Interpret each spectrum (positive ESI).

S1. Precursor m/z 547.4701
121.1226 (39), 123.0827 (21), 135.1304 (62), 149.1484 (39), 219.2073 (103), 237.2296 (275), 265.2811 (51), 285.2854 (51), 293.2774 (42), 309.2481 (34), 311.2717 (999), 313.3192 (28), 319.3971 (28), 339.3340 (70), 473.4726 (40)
Ion formula probably C35H63O4+. A better scan would help confirm this. Much of the strong signal is not assigned to this ion. RT 26.8 min.

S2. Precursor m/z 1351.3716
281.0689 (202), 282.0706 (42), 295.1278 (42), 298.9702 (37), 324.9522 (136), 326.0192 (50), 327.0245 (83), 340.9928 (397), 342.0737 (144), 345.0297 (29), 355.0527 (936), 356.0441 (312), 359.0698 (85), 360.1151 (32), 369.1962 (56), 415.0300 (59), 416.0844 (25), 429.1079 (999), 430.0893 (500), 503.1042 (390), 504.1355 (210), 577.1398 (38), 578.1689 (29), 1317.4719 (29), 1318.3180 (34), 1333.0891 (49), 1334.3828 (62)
Likely siloxane background ion. A better scan would help confirm this. RT 26.5 min.

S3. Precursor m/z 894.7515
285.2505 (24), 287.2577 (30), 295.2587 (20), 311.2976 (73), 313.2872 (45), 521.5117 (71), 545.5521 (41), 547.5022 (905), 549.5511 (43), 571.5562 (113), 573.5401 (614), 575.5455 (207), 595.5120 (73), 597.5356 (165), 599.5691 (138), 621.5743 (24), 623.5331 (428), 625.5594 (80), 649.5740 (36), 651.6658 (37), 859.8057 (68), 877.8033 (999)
Ion formula probably C57H100NO6+. Much of the strong signal is not assigned to this ion. RT 26.8 min.

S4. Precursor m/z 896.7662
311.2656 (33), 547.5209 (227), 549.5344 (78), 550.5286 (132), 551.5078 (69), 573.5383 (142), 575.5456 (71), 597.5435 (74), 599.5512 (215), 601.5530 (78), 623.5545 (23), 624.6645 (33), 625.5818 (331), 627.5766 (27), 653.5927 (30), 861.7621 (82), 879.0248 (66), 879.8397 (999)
Ion formula probably C57H102NO6+. RT 27.1 min.

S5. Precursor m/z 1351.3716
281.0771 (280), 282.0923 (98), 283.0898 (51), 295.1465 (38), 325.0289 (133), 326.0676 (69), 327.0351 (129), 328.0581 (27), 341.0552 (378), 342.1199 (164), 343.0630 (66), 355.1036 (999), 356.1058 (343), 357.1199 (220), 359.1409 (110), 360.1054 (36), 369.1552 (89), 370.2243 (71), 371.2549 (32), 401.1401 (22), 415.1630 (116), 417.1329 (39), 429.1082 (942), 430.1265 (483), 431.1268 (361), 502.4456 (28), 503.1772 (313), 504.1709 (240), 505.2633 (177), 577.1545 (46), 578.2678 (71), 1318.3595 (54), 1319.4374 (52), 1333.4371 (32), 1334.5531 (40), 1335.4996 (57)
Likely siloxane background ion. A better scan would help confirm this. RT 26.5 min.

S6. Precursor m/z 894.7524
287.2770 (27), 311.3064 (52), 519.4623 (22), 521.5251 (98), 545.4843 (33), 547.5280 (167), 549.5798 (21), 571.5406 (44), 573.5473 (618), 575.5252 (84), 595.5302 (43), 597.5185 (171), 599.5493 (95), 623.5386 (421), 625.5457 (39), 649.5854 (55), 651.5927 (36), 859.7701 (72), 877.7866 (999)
Ion formula probably C57H100NO6+. RT 26.7 min.

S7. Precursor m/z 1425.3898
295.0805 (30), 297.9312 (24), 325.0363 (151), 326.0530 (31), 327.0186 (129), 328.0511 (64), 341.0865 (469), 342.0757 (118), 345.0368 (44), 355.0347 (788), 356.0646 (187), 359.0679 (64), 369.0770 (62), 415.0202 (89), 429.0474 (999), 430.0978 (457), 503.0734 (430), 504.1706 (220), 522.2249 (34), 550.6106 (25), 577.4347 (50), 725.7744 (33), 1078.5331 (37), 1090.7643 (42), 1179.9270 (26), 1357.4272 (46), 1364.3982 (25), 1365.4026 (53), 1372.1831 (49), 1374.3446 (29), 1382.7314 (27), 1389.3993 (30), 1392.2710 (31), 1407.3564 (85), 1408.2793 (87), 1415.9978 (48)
Likely siloxane background ion. A better scan would help confirm this. RT 26.9 min.

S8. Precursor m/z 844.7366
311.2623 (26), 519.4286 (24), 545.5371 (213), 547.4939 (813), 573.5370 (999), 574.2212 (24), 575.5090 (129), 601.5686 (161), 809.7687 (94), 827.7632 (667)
Ion formula probably C53H98NO6+. A better scan would help confirm this. RT 26.8 min.

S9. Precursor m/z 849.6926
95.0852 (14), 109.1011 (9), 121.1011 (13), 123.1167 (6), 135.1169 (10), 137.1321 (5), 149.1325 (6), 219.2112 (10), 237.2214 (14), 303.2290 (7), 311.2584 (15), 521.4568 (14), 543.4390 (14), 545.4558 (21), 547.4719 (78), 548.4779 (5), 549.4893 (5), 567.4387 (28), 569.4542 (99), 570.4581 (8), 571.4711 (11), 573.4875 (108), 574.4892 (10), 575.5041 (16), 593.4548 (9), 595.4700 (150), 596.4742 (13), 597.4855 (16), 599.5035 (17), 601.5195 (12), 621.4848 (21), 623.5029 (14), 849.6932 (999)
Ion formula probably C53H94NaO6+. RT 26.9 min.
Peaks:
849.6932 = C53H94NaO6+ (precursor)
621.4848 = C39H66NaO4+
601.5195 = C39H69O4+
599.5035 = C39H67O4+
593.4548 = C37H62NaO4+
575.5041 = C37H67O4+
547.4719 = C35H63O4+
521.4568 = C33H61O4+
311.2584 = C19H35O3+
303.2290 = C18H32NaO2+
237.2214 = C16H29O+
219.2112 = C16H27+
135.1169 = C10H15+
121.1011 = C9H13+
109.1011 = C8H13+
95.0852 = C7H11+

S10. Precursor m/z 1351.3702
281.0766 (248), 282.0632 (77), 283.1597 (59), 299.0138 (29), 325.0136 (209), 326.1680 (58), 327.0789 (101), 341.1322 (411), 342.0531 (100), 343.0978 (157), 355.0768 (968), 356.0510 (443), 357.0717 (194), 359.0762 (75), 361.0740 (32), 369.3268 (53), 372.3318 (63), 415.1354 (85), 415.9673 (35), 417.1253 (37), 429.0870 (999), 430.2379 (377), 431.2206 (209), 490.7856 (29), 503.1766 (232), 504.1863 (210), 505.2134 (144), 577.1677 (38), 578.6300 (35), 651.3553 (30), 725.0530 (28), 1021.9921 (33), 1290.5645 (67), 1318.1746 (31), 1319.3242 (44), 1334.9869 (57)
Likely siloxane background ion. A better scan would help confirm this. RT 26.6 min.

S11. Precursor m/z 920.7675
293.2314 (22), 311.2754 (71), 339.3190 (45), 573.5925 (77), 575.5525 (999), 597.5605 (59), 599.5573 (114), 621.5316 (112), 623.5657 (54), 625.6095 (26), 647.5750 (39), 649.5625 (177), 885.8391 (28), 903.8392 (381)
Ion formula probably C59H102NO6+. RT 27.0 min.
Peaks:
649.5625 = C40H75NO5+•
621.5316 = C38H71NO5+•
599.5573 = C44H71+
597.5605 = C41H73O2+
575.5525 = C42H71+

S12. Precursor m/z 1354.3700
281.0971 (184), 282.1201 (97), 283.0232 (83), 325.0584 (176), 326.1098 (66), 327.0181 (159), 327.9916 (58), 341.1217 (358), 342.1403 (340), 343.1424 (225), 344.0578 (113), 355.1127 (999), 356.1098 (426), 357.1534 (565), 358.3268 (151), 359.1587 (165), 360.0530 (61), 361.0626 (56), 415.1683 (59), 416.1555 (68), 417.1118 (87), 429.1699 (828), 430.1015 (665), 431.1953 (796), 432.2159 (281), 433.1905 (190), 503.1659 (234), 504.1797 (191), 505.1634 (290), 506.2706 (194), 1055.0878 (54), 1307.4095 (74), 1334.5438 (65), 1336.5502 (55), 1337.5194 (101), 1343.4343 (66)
Likely siloxane background ion. A better scan would help confirm this. RT 26.6 min.

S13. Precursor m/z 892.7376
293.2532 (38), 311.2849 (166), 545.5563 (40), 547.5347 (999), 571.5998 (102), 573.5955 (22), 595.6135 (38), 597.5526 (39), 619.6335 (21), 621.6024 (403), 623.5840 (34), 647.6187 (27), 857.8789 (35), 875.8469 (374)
The ion is C57H98NO6+. A better scan would help confirm this. RT 26.6 min.

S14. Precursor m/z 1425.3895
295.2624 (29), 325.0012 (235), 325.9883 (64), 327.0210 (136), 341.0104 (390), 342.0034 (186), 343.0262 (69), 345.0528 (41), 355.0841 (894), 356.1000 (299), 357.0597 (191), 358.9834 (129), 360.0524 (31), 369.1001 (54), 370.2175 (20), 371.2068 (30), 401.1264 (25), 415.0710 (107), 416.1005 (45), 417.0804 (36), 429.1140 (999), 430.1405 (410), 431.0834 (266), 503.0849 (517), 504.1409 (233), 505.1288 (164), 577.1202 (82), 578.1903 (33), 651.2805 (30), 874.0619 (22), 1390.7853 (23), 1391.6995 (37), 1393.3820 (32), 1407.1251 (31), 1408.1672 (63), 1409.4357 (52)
Likely siloxane background ion. A better scan would help confirm this. RT 26.7 min.

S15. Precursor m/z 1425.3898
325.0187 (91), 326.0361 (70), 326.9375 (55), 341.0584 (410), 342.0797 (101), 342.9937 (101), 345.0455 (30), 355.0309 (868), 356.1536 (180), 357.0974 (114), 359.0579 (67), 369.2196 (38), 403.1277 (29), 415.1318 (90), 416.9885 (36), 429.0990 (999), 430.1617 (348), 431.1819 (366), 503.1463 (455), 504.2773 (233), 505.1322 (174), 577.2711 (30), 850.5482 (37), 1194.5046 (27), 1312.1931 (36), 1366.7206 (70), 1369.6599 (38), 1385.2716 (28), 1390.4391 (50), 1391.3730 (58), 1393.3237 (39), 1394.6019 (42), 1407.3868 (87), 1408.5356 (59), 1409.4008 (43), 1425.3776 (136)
Likely siloxane background ion. A better scan would help confirm this. RT 26.9 min.

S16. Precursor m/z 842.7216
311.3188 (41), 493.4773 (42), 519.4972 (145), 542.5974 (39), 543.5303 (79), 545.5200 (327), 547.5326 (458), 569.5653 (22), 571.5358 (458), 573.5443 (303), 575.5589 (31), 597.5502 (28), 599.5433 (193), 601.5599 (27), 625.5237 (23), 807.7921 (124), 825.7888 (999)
Ion formula probably C53H96NO6+. RT 26.4 min.

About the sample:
Source: Homo sapiens
Acquired on: LTQ Orbitrap Velos
Treatment: mock infection (no virus)
Time: 8 h
Material: hepatocarcinoma cell line cells
Extract: chloroform/methanol lipid phase (MPLEx)
Method: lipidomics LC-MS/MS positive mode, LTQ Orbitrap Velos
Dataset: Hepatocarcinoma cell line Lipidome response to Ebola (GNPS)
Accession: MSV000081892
